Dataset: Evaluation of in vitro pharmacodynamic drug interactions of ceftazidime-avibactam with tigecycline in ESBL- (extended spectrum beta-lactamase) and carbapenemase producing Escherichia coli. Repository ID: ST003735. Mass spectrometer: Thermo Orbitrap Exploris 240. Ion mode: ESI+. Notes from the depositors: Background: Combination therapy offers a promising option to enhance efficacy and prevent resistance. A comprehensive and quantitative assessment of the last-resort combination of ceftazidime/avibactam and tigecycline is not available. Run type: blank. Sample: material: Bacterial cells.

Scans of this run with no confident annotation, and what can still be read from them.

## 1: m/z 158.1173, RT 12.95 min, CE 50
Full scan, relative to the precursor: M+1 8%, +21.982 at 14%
56.049 (53) C3H6N+ loss of C5H10O2 / 63.642 (39) / 67.563 (45) / 70.065 (65) C4H8N+ loss of C4H8O2 / 112.112 (100) C7H14N+ loss of CH2O2 / 151.790 (38)
-> Likely formula C8H15NO2 ([M+H]+, ion C8H16NO2+). Class: Carboxylic acids and derivatives. Estimated probability 0.72.

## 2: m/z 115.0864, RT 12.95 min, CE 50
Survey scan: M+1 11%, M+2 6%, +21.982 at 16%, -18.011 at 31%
43.079 (11) / 45.141 (11) / 45.981 (9) / 70.065 (100) C4H8N+ loss of CH3NO / 115.086 (16) C5H11N2O+ precursor
-> Ion formula C5H11N2O+; adduct and structure open. Class: Carboxylic acids and derivatives. A better scan would help confirm this. Estimated probability 0.98.
Possible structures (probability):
Ornithine, NCCCC(N)C(=O)O as [M+H-H2O]+ (0.30)
prolinamide, NC(=O)C1CCCN1 as [M+H]+ (0.08)
3-aminopiperidin-2-one, NC1CCCNC1=O as [M+H]+ (0.04)
something else (0.58)

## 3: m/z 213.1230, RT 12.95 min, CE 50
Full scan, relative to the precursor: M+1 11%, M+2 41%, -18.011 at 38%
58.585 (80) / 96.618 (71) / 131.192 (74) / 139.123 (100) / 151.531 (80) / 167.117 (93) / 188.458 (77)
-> Ion formula C10H17N2O3+; adduct and structure open. Some main peaks are unassigned, so the spectrum may be mixed.

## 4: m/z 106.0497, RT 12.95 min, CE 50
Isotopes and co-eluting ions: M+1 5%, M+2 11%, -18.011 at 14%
41.355 (26) / 43.731 (22) / 60.044 (100) C2H6NO+ loss of CH2O2 / 101.320 (27)
-> Tentatively SERINE, NC(CO)C(=O)O (C3H7NO3, [M+H]+). Class: Carboxylic acids and derivatives. A better scan would help confirm this. Estimated probability 0.70.
Possible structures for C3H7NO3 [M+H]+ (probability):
SERINE, NC(CO)C(=O)O (0.70)
something else (0.30)

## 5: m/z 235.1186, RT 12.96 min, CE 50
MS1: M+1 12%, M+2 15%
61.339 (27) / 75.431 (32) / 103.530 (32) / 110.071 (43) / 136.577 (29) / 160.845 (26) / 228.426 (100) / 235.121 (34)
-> Ion formula C11H15N4O2+; adduct and structure open. A better scan would help confirm this. Some main peaks are unassigned, so the spectrum may be mixed.

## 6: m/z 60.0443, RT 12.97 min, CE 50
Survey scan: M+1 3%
43.018 (46) C2H3O+ loss of NH3 / 57.354 (2) / 60.044 (100) C2H6NO+ precursor
-> Ion formula C2H6NO+; adduct and structure open. Class: Carboximidic acids and derivatives. A better scan would help confirm this. Estimated probability 0.98.

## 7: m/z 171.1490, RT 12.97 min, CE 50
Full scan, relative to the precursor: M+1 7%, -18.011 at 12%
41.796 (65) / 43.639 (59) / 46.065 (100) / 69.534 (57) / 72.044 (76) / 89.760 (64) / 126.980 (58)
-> Likely formula C9H18N2O ([M+H]+, ion C9H19N2O+). Some main peaks are unassigned, so the spectrum may be mixed.

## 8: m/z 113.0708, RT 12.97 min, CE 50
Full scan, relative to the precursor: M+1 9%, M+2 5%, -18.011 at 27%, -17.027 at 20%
44.049 (100) C2H6N+ loss of C3H3NO / 86.059 (34) C4H8NO+ loss of HCN / 113.071 (76) C5H9N2O+ precursor
-> Ion formula probably C5H9N2O+. A better scan would help confirm this. Estimated probability 0.83.

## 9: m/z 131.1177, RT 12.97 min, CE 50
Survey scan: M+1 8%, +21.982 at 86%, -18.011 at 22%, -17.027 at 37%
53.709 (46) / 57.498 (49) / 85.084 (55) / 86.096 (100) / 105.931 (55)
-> Likely formula C6H14N2O ([M+H]+, ion C6H15N2O+). Some main peaks are unassigned, so the spectrum may be mixed.

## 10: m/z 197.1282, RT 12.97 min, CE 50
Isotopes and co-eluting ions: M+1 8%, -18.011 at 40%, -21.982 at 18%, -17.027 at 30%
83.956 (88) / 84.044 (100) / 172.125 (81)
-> Ion formula probably C10H17N2O2+.

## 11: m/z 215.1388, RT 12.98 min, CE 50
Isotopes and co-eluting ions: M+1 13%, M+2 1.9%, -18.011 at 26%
70.065 (100) C4H8N+ loss of C6H11NO3 / 74.493 (5) / 121.030 (5) / 187.123 (13)
-> Ion formula probably C10H19N2O3+. Class: Carboxylic acids and derivatives. Estimated probability 0.87.

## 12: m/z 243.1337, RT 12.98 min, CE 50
84.080 (100) C5H10N+ loss of C6H9NO4 / 93.907 (42) / 98.096 (85) C6H12N+ loss of C5H7NO4 / 102.141 (52) / 122.929 (45) / 179.852 (45)
-> Ion formula probably C11H19N2O4+. Estimated probability 0.59. The spectrum may be mixed.

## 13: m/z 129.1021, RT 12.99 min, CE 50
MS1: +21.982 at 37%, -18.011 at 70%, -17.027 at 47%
80.030 (25) / 84.044 (40) C4H6NO+ loss of C2H7N / 84.081 (100) C5H10N+ loss of CH3NO / 129.102 (33) C6H13N2O+ precursor
-> Likely formula C6H12N2O ([M+H]+, ion C6H13N2O+). Class: Carboxylic acids and derivatives. Estimated probability 0.84.
Possible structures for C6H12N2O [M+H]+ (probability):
NC1CCCCNC1=O (0.25)
something else (0.75)

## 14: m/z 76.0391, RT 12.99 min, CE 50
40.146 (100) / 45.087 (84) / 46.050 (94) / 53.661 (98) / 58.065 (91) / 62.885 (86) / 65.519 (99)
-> Ion formula probably C2H6NO2+. A better scan would help confirm this. Some main peaks are unassigned, so the spectrum may be mixed.

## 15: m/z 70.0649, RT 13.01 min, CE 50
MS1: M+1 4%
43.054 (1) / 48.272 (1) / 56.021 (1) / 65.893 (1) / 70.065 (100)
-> Ion formula C4H8N+; adduct and structure open. A better scan would help confirm this.
